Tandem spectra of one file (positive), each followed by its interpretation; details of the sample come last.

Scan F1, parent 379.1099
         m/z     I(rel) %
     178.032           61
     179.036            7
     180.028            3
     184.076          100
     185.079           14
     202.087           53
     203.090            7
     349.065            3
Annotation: Formula candidates: C13H23N4O5S2+ (score 0.18, explains 97%). Retention time: 23.2 min.

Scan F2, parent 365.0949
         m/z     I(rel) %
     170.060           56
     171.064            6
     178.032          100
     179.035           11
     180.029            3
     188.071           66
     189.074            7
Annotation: Formula candidates: C14H18N2NaO8+ (score 0.53, explains 91%). The first would be C14H18N2O8 as [M+Na]+. Assuming C14H18N2NaO8+: fragment formulas: 188.071 C11H10NO2+, 178.032 C3H9NNaO6+, 170.060 C11H8NO+. Retention time: 22.5 min.

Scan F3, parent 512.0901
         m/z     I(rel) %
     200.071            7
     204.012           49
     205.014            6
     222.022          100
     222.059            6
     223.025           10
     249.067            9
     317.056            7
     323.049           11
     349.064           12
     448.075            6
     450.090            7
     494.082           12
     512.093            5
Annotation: Reads as metal adduct ion. Retention time: 23.6 min.

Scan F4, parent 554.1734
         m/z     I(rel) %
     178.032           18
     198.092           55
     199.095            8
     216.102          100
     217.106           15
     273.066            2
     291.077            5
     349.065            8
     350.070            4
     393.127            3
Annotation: Formula candidates: C25H29N3NaO10+ (score 0.35, explains 93%). Retention time: 22.6 min.

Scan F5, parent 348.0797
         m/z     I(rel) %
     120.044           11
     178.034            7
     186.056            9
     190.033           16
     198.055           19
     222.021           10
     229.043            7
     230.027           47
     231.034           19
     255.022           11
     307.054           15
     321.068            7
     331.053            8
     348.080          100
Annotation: Ion formula probably C19H14N3O2S+. Retention time: 22.8 min.
Fragment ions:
348.080 C19H14N3O2S+ (precursor)
331.053 C19H11N2O2S+ (loss of NH3)
307.054 C17H11N2O2S+ (loss of C2H3N)
255.022 C13H7N2O2S+ (loss of C6H7N)
231.034 C12H9NO2S+•
230.027 C12H8NO2S+ (loss of C7H6N2)
229.043 C12H9N2OS+ (loss of C7H5NO)
198.055 C12H8NO2+ (loss of C7H6N2S)
186.056 C11H8NO2+ (loss of C8H6N2S)
120.044 C7H6NO+

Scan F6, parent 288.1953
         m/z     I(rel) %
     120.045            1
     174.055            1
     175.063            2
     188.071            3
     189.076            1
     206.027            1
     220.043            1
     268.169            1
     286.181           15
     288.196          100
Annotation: The ion is C18H26NO2+. Retention time: 23.4 min.

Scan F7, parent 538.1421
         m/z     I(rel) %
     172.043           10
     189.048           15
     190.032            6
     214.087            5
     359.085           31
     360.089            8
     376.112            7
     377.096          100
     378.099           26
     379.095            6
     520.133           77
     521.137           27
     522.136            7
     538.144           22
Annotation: Losses from the precursor: H2O to 520.133. Retention time: 22.5 min.

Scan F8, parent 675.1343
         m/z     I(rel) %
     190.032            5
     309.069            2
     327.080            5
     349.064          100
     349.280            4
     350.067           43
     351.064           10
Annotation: Formula candidates: C32H29ClN2NaO11+ (score 0.11, explains 90%). Retention time: 23.2 min.

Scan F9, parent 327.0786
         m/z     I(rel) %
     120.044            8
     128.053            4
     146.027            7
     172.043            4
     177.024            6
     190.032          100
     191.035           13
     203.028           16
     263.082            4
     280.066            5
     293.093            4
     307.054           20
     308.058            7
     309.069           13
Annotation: Ion formula probably C17H15N2O3S+. Retention time: 23.1 min.
Fragment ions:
309.069 C17H13N2O2S+ (loss of H2O)
293.093 C17H13N2O3+ (loss of H2S)
263.082 C16H11N2O2+ (loss of CH4OS)
203.028 C10H7N2OS+ (loss of C7H8O2)
172.043 C7H10NO2S+ (loss of C10H5NO)
146.027 C5H8NO2S+ (loss of C12H7NO)
120.044 C7H6NO+

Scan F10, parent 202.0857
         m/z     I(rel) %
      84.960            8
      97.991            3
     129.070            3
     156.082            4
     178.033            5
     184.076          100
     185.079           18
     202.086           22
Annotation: Losses from the precursor: H2O to 184.076. Formula candidates: C12H12NO2+ (score 0.93, explains 43%). The first would be C12H11NO2 as [M+H]+. Assuming C12H12NO2+: assigned ions: 184.076 C12H10NO+, 156.082 C11H10N+. Retention time: 23.3 min.

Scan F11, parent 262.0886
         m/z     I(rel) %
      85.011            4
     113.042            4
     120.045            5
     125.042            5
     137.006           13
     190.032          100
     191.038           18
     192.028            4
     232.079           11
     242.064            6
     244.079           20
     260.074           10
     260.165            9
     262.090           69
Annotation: Likely formula C14H15NO2S ([M+H]+, ion C14H16NO2S+). Retention time: 23.1 min.
Fragment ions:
262.090 C14H16NO2S+ (precursor)
244.079 C14H14NOS+ (loss of H2O)
232.079 C13H14NOS+ (loss of CH2O)
137.006 C7H5OS+ (loss of C7H11NO)
125.042 C7H9S+ (loss of C7H7NO2)
120.045 C7H6NO+ (loss of C7H10OS)
113.042 C6H9S+ (loss of C8H7NO2)

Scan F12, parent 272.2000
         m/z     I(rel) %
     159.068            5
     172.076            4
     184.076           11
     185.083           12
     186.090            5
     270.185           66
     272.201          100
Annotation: The ion is C18H26NO+. Retention time: 23.1 min.

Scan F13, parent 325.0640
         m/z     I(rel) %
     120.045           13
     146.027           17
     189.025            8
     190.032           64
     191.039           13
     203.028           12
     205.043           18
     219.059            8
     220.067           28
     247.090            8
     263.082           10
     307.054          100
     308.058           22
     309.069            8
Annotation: Likely formula C17H12N2O3S ([M+H]+, ion C17H13N2O3S+). Retention time: 23.3 min.
Structure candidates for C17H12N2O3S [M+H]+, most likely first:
O=C(O)c1ccccc1N=Cc1csc(-c2ccccc2O)n1 (in silico), p=0.12
not listed, p=0.88
Fragment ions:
307.054 C17H11N2O2S+ (loss of H2O)
263.082 C16H11N2O2+ (loss of CH2OS)
205.043 C10H9N2OS+ (loss of C7H4O2)
203.028 C10H7N2OS+ (loss of C7H6O2)
120.045 C7H6NO+

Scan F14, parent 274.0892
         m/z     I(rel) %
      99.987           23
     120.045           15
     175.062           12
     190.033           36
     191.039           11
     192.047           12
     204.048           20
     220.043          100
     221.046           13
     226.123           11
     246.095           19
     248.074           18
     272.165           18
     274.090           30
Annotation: Likely formula C15H15NO2S ([M+H]+, ion C15H16NO2S+). Retention time: 22.3 min.
Fragment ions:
274.090 C15H16NO2S+ (precursor)
248.074 C13H14NO2S+ (loss of C2H2)
246.095 C14H16NOS+ (loss of CO)
226.123 C15H16NO+ (loss of OS)
220.043 C11H10NO2S+ (loss of C4H6)
204.048 C11H10NOS+ (loss of C4H6O)
191.039 C10H9NOS+•
175.062 C10H9NO2+•
120.045 C7H6NO+ (loss of C8H10OS)

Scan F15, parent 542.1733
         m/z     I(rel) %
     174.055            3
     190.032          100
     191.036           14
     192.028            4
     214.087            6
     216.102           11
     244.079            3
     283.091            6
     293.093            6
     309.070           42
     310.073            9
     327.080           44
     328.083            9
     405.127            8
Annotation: Formula candidates: C30H28N3O5S+ (score 0.17, explains 97%). Retention time: 22.6 min.

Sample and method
Organism or sample type: Pseudomonas aeruginosa
Mass spectrometer: maXis
Preparation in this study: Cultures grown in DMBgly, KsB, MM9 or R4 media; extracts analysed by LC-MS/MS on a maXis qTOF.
Strain: TUEPA
Medium: DMBgly
Study: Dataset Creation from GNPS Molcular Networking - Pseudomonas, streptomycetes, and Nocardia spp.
